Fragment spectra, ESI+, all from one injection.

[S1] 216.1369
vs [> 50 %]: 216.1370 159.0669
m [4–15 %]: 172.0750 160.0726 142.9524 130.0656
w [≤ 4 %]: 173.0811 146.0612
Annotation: Tentatively Pseudane V, CCCCCc1cc(=O)c2ccccc2[nH]1 (C14H17NO, [M+H]+). Class: Quinolines and derivatives. This scan alone may not settle the call. Confidence 0.54. Elutes at 264 s.
Possible structures for C14H17NO [M+H]+ (probability): Pseudane V, CCCCCc1cc(=O)c2ccccc2[nH]1, p=0.54; 2-isopentylquinoline-4-one, CC(C)CCc1cc(=O)c2ccccc2[nH]1, p=0.07; something else, p=0.39

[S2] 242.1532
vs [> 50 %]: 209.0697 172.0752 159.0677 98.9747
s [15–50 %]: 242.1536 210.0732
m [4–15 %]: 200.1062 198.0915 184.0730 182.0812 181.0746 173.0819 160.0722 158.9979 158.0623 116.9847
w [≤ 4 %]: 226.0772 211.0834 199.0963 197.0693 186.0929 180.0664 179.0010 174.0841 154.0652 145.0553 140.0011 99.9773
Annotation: The ion is C16H20NO+. Some main peaks are unassigned, so the spectrum may be mixed. Elutes at 290 s.

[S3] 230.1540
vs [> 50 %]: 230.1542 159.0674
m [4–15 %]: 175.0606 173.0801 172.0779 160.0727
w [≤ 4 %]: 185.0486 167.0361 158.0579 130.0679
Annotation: C15H20NO+; most likely C15H19NO as [M+H]+. No structure assigned. This scan alone may not settle the call. Confidence 0.87. Elutes at 296 s.
Possible structures for C15H19NO [M+H]+ (probability): 2-hexyl-1H-quinolin-4-one, CCCCCCc1cc(=O)c2ccccc2[nH]1 (in silico), p=0.11; CC(C)CCCc1cc(=O)c2ccccc2[nH]1 (in silico), p=0.04; something else, p=0.85

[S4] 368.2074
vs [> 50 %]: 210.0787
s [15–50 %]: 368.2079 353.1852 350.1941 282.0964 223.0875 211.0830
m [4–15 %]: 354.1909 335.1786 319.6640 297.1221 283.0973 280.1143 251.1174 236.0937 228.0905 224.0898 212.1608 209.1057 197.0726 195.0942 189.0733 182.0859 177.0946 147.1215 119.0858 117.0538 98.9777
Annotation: Fragments with one fitting formula: 119.0858 C9H11+. Formula: undetermined. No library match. Elutes at 243 s.

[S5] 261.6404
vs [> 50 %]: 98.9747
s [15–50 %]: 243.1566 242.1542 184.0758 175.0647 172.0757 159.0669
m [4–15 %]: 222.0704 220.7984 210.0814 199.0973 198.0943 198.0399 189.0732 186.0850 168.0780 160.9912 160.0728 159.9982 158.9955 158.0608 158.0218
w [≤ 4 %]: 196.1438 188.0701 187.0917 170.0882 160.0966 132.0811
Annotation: Likely inorganic or metal-containing ion. This scan alone may not settle the call. Confidence 0.78. Elutes at 282 s.

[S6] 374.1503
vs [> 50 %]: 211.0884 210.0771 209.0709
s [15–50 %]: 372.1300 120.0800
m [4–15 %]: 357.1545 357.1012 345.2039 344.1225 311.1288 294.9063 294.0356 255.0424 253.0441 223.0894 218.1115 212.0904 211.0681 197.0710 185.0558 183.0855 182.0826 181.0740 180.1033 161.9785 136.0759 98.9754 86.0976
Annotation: Fragments with one fitting formula: 136.0759 C8H10NO+, 120.0800 C8H10N+. Often a marker: 120.0800 (phenylalanine immonium); isomers are possible. Formula: undetermined. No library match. Elutes at 221 s.

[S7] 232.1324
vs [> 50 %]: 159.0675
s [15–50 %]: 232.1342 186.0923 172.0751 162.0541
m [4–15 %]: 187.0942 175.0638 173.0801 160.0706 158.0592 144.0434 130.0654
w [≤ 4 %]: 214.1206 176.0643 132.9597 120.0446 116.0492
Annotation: Tentatively 1-hydroxy-2-pentylquinolin-4-one, CCCCCc1cc(=O)c2ccccc2n1O (C14H17NO2, [M+H]+). Class: Quinolines and derivatives. Confidence 0.58. Elutes at 272 s.
Possible structures for C14H17NO2 [M+H]+ (probability): 1-hydroxy-2-pentylquinolin-4-one, CCCCCc1cc(=O)c2ccccc2n1O, p=0.58; something else, p=0.42

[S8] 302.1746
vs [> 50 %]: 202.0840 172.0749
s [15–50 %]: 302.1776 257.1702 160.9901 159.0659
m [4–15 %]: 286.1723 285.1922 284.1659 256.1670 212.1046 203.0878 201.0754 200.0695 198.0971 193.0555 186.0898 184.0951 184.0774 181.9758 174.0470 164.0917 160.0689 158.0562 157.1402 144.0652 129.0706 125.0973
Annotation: Ion formula probably C18H24NO3+. Some main peaks are unassigned, so the spectrum may be mixed. Elutes at 250 s.

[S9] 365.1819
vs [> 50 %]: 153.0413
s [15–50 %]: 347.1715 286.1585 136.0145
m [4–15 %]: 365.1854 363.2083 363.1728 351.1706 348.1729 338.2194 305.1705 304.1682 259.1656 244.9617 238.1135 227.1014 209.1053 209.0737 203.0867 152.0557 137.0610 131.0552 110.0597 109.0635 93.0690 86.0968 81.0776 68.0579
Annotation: Losses from the precursor: H2O to 347.1715. Fragments with one fitting formula: 110.0597 C6H8NO+, 86.0968 C5H12N+. Formula: undetermined. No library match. Elutes at 229 s.

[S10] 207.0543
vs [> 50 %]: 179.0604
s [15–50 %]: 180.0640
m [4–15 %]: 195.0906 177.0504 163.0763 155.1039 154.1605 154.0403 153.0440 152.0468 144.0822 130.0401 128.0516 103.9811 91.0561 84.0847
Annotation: Losses from the precursor: CO to 179.0604. Tentatively phenazine-1-carboxylic acid, O=C(O)c1cccc2nc3ccccc3nc12 (C13H8N2O2, [M+H-H2O]+). This scan alone may not settle the call. Confidence 0.63. Elutes at 258 s.
Possible structures for C13H8N2O2 [M+H-H2O]+ (probability): phenazine-1-carboxylic acid, O=C(O)c1cccc2nc3ccccc3nc12, p=0.63; phenazin-1-yl formate, O=COc1cccc2nc3ccccc3nc12, p=0.09; something else, p=0.28

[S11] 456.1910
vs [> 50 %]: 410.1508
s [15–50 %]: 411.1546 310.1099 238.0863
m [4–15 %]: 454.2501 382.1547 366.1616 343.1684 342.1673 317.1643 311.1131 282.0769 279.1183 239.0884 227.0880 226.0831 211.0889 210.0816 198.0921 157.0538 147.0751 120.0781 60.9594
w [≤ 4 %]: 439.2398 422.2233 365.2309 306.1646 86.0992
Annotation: Ion formula probably C24H27FN3O5+. This scan alone may not settle the call. Elutes at 230 s.

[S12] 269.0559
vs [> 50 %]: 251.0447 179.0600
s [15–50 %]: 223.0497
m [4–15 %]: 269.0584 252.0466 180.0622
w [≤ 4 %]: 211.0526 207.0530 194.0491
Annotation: Losses from the precursor: H2O to 251.0447, CH2O2 to 223.0497. Tentatively Phenazine-1,6-dicarboxylic acid, O=C(O)c1cccc2nc3c(C(=O)O)cccc3nc12 or a related isomer (C14H8N2O4, [M+H]+). This scan alone may not settle the call. Confidence 0.54. Elutes at 223 s.
Possible structures for C14H8N2O4 [M+H]+ (probability): Phenazine-1,6-dicarboxylic acid, O=C(O)c1cccc2nc3c(C(=O)O)cccc3nc12, p=0.18; phenazine-1,4-dicarboxylic acid, O=C(O)c1ccc(C(=O)O)c2nc3ccccc3nc12, p=0.04; phenazine-1,8-dicarboxylic acid, O=C(O)c1ccc2nc3cccc(C(=O)O)c3nc2c1, p=0.04; phenazine-1,9-dicarboxylic acid, O=C(O)c1cccc2nc3cccc(C(=O)O)c3nc12, p=0.03; something else, p=0.71

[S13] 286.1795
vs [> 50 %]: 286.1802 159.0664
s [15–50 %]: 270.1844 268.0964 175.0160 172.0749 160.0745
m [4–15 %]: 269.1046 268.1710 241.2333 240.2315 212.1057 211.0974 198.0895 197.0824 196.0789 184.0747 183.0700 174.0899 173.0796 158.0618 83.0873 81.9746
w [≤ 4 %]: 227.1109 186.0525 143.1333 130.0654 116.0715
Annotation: Ion formula probably C18H24NO2+. This scan alone may not settle the call. Confidence 0.87. Elutes at 299 s.
Possible structures for C18H23NO2 [M+H]+ (probability): CC(=O)CCCCCCCc1cc(=O)c2ccccc2[nH]1, p=0.13; CCCCCCC(=O)CCc1cc(=O)c2ccccc2[nH]1 (in silico), p=0.05; something else, p=0.82

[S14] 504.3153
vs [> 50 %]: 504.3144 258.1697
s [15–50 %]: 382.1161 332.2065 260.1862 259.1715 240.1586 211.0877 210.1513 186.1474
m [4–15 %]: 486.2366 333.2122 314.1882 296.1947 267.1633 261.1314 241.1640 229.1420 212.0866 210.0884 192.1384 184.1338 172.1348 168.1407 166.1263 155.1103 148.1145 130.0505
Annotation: Ion formula probably C25H46NO9+. Elutes at 281 s.

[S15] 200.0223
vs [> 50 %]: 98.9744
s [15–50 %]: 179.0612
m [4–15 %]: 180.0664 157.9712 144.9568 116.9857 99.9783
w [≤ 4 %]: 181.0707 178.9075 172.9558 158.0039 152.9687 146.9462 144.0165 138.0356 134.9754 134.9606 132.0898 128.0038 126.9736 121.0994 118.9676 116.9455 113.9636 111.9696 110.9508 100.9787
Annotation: Likely inorganic or metal-containing ion. Confidence 0.80. Elutes at 266 s.

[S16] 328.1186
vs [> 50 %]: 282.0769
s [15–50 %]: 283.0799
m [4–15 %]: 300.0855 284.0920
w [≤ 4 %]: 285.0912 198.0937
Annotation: Losses from the precursor: C2H6O to 282.0769. Ion formula probably C18H18NO5+. This scan alone may not settle the call. Elutes at 277 s.

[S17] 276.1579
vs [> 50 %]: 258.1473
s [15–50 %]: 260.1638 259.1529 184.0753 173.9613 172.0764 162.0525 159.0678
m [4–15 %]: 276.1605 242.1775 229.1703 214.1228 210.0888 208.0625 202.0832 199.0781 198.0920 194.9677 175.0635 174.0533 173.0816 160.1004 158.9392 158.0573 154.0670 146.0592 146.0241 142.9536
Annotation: Losses from the precursor: H2O to 258.1473. Ion formula probably C16H22NO3+. Elutes at 226 s.

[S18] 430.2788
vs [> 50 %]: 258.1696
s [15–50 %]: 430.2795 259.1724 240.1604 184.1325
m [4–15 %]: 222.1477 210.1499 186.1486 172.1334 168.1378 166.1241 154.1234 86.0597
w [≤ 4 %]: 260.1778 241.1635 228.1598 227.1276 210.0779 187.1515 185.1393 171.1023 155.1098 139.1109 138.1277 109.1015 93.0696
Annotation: Ion formula probably C23H36N5O3+. This scan alone may not settle the call. Confidence 0.69. Elutes at 296 s.

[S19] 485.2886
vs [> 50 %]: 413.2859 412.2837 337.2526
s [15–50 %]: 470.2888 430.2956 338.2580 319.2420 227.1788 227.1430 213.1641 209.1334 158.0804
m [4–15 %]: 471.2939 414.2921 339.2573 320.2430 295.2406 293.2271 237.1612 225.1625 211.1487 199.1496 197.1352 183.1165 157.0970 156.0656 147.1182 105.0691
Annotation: Fragments with one fitting formula: 157.0970 C7H13N2O2+, 156.0656 C7H10NO3+, 105.0691 C8H9+. Formula: undetermined. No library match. Elutes at 284 s.

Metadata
Species: Pseudomonas aeruginosa
MS platform: impact
Time: 72 h
Porcine gastric mucin % w/v: 1
Medium: ASMDM artificial sputum medium
Strain: PAO1
Setting: static 24-well plate, 37 C
Data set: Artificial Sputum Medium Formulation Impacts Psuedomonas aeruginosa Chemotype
Tags: artificial sputum medium, ASM, Biofilm
